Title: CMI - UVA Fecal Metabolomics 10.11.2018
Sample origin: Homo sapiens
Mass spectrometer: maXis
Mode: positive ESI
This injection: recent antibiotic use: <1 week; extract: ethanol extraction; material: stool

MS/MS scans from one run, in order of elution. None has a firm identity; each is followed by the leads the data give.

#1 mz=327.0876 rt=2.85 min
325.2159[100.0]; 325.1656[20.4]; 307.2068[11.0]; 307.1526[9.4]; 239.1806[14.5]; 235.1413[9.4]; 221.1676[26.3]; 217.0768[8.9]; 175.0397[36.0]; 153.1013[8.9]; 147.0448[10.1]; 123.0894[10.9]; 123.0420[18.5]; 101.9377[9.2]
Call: Best ion formula, uncertain: C18H15O6+. Much of the strong signal is not assigned to this ion.

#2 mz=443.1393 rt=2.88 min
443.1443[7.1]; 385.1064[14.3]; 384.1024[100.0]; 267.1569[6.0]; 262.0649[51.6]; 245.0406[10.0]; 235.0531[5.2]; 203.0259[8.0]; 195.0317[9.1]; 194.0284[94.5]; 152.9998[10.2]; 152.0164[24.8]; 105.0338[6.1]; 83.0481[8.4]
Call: Candidate ion formulas, none certain: C21H23N4O5S+, score 0.18.

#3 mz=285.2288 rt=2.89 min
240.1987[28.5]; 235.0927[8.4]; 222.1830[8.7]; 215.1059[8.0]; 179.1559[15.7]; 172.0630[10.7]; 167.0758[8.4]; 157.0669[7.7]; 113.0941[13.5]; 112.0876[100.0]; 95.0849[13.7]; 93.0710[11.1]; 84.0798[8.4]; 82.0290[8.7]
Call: Small ions: 82.0290 C4H4NO+. Candidate ion formulas, none certain: C14H29N4O2+, score 0.12.

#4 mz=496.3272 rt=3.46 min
479.3197[10.7]; 461.3118[12.1] = C27H43NO5+•; 460.3040[34.4] = C27H42NO5+ (loss of 2 H2O); 443.2980[59.1]; 442.2942[100.0]; 337.2538[48.9] = C24H33O+; 319.2401[14.0]; 213.1660[15.3] = C16H21+; 211.1481[12.7] = C16H19+; 209.1325[16.3] = C16H17+; 171.1165[18.5] = C13H15+; 133.0869[21.4]; 107.0883[22.7]; 106.0503[38.1] = C3H8NO3+
Call: Likely Ser-CA, CC(CCC(=O)NC(CO)C(=O)O)C1CCC2C3C(O)CC4CC(O)CCC4(C)C3CC(O)C12C or a close isomer (C27H45NO7, [M+H]+). Likely class: Steroids and steroid derivatives.
